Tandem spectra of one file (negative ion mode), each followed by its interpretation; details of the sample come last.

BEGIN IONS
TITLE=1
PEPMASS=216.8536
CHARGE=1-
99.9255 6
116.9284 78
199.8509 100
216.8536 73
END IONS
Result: Reads as inorganic or metal-containing ion. (p = 0.80). Retention time: 1527 s. CE 40.

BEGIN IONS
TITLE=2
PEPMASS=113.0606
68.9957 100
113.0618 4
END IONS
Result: Likely formula C6H10O2 ([M-H]-, ion C6H9O2-). Some main peaks are unassigned, so the spectrum may be mixed. The spectrum may be mixed. Retention time: 1526 s. CE 40.

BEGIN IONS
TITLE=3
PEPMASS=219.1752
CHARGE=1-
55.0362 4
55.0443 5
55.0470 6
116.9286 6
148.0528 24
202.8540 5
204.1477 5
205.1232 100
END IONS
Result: Ion formula probably C15H23O-. Some main peaks are unassigned, so the spectrum may be mixed. Retention time: 1527 s. CE 40.

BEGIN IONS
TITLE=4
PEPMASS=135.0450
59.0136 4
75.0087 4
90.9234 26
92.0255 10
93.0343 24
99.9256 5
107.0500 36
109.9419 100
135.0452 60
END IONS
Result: Mass differences fit CO to 107.0500. Likely formula C8H8O2 ([M-H]-, ion C8H7O2-). The spectrum may be mixed. Retention time: 1527 s. CE 40.

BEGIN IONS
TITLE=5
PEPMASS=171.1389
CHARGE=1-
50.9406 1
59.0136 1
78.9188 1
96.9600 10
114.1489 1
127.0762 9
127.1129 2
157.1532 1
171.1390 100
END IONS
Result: Likely formula C10H20O2 ([M-H]-, ion C10H19O2-). (p = 0.99). Retention time: 1526 s. CE 40.

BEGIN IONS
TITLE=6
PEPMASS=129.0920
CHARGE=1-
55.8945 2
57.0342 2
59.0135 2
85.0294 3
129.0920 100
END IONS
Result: Likely formula C7H14O2 ([M-H]-, ion C7H13O2-). (p = 0.88). Retention time: 1524 s. CE 40.
Chance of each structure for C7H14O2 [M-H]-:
- N-Butyl glycidyl ether, CCCCOCC1CO1 0.14
- none of these 0.86

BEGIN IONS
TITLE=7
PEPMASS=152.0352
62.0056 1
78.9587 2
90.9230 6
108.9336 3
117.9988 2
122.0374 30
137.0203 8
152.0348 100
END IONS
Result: Likely formula C7H7NO3 ([M-H]-, ion C7H6NO3-). Retention time: 1524 s. CE 40.

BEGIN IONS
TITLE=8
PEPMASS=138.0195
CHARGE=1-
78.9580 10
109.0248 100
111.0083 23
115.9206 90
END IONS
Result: Mass differences fit HCN to 111.0083. Likely formula C6H5NO3 ([M-H]-, ion C6H4NO3-). Some main peaks are unassigned, so the spectrum may be mixed. Retention time: 1527 s. CE 40.

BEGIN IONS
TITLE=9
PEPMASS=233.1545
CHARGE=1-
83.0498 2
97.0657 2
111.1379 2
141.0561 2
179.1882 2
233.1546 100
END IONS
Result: The ion is C15H21O2-. Retention time: 1524 s. CE 40.

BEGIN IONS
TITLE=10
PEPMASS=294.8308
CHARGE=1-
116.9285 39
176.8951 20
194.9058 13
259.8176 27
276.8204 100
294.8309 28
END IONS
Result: Reads as inorganic or metal-containing ion. (p = 0.80). Retention time: 1524 s. CE 40.

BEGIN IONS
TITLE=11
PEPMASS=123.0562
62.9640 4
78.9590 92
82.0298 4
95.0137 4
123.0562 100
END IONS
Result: Likely formula C6H8N2O ([M-H]-, ion C6H7N2O-). The spectrum may be mixed. Retention time: 1526 s. CE 40.

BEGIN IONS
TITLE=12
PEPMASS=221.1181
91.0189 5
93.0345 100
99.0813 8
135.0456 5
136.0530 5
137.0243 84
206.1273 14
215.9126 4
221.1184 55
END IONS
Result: [M-H]- of C13H18O3; a weak lead is Hexyl salicylate, CCCCCCOC(=O)c1ccccc1O or something close to it. Class: Benzene and substituted derivatives. (p = 0.51). Retention time: 1526 s. CE 40.
Chance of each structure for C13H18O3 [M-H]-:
- Hexyl salicylate, CCCCCCOC(=O)c1ccccc1O 0.41
- none of these 0.59

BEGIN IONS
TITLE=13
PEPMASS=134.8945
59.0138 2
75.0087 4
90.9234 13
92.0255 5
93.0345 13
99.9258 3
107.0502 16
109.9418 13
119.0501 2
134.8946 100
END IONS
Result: No confident formula. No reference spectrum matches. The spectrum may be mixed. Retention time: 1526 s. CE 40.

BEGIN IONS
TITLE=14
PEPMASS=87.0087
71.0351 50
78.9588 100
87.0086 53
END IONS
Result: The ion is C3H3O3-. This scan alone may not settle the call. The spectrum may be mixed. Retention time: 1524 s. CE 40.

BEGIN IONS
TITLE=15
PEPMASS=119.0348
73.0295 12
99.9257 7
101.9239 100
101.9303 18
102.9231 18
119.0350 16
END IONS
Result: Reads as inorganic or metal-containing ion. (p = 0.80) The spectrum may be mixed. Retention time: 1527 s. CE 40.

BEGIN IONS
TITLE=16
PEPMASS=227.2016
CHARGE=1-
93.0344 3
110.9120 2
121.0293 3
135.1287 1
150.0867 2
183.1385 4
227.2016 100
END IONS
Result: Likely formula C14H28O2 ([M-H]-, ion C14H27O2-). Retention time: 1525 s. CE 40.

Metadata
Instrument: Thermo Q Exactive HF-X Orbitrap
Sample: method: data-dependent MS/MS, negative mode; run type: pooled QC; material: Brain; chromatography: HILIC; SeQuant ZIC- pHILIC (150 x 2.1mm,5um)
Title: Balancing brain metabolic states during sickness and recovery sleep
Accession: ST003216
